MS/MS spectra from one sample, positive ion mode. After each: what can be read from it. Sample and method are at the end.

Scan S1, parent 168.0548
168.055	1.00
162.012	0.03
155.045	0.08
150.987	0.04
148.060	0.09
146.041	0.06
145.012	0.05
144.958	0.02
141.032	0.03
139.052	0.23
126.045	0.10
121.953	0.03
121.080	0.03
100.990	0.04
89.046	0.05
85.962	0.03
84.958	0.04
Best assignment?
Neutral losses: C2H2O to 126.045. Formula: undetermined. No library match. Retention time: 2.0 min.

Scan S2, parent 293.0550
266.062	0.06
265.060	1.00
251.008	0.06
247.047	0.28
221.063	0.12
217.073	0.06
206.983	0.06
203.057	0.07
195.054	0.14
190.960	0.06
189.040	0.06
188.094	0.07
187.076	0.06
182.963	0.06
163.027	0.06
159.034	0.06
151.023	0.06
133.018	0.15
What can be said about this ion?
Tentative composition C16H9N2O4+. Estimated probability 0.57. Retention time: 0.7 min.
Fragment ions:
- m/z 265.060 C15H9N2O3+

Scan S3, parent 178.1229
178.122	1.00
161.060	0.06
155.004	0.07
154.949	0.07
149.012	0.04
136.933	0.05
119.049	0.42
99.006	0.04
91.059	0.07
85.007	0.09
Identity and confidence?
Tentative composition C11H16NO+. Retention time: 1.8 min.

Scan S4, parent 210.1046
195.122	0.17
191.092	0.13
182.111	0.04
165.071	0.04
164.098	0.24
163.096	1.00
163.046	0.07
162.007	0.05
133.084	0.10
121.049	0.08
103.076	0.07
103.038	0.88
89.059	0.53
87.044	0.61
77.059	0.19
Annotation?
Formula: undetermined. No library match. Retention time: 0.7 min.

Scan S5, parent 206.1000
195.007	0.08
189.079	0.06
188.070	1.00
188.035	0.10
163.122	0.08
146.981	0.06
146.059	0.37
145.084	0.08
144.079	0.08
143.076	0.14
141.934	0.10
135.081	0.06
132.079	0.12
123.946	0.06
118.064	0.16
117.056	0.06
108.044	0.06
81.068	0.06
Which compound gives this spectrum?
Small ions: 118.064 C8H8N+. Formula: undetermined. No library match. Retention time: 1.2 min.

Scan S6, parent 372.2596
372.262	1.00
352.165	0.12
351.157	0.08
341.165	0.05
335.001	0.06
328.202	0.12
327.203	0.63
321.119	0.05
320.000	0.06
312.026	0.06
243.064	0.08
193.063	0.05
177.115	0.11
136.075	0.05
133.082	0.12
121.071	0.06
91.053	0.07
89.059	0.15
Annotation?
Small ions: 89.059 C4H9O2+. Commonly read as 89.059 (polyethylene glycol unit), though other structures fit. Formula: undetermined. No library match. Retention time: 2.2 min.

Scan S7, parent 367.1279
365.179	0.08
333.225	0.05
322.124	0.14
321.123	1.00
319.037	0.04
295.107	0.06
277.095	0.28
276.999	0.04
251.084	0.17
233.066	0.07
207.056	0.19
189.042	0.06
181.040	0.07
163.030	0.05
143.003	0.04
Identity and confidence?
Tentative composition C20H19N2O5+. This scan alone may not settle the call. Estimated probability 0.82. Retention time: 2.0 min.
Fragment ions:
- m/z 207.056 C13H7N2O+
- m/z 277.095 C14H15NO5+•
- m/z 295.107 C17H15N2O3+
- m/z 321.123 C19H17N2O3+

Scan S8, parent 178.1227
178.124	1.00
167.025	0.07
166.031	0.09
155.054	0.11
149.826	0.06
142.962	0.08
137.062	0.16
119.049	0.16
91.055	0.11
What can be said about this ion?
Composition C11H16NO+; not identified further. Retention time: 1.8 min.

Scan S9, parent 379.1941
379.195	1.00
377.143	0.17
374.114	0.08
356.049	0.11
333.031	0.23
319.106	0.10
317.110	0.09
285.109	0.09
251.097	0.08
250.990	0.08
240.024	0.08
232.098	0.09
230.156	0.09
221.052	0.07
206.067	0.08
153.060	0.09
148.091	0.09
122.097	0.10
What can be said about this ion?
Small ions: 122.097 C8H12N+. Formula: undetermined. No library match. Retention time: 2.2 min.

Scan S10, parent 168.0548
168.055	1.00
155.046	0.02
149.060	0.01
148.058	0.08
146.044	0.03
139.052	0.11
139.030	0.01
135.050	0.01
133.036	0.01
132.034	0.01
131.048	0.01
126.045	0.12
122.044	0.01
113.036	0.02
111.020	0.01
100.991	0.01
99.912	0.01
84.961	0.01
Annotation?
Neutral losses: C2H2O to 126.045. Formula: undetermined. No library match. Retention time: 2.0 min.

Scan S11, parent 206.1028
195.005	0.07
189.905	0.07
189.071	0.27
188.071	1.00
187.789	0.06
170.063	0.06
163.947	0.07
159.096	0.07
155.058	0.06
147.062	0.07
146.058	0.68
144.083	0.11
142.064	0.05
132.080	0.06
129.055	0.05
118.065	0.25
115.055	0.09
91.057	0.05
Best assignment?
Small ions: 132.080 C9H10N+. Formula: undetermined. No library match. Retention time: 1.2 min.

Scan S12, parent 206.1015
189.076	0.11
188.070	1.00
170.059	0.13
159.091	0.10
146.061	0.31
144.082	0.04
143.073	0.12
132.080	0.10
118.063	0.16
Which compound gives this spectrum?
Formula: undetermined. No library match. Retention time: 1.2 min.

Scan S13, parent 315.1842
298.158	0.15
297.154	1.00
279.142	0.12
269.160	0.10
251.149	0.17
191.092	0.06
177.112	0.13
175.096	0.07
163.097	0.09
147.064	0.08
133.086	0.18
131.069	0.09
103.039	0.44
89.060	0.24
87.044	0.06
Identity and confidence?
Likely magnesium adduct ion: MgC15H31O3S+. Estimated probability 0.50. Retention time: 2.0 min.

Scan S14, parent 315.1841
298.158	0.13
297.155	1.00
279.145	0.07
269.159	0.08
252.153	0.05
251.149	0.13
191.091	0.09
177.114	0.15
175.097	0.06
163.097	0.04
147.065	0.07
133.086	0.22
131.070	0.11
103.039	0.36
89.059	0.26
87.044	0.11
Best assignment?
Likely magnesium adduct ion: MgC15H31O3S+. Estimated probability 0.50. Retention time: 2.1 min.

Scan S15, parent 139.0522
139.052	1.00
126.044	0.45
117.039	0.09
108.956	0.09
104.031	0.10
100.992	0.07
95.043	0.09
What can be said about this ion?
Likely formula C4H11O3P ([M+H]+, ion C4H12O3P+). This scan alone may not settle the call. Estimated probability 0.77. Retention time: 1.5 min.

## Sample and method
Species: Homo sapiens
MS platform: maXis impact HD
Preparation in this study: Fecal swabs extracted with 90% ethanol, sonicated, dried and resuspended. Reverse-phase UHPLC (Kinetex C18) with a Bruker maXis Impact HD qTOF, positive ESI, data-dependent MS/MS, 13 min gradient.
Material: stool (fecal swab)
Extract: 90% ethanol-water
Method: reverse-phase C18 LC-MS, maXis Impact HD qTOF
Title: American Gut Phase 1 - Metabolomics
Repository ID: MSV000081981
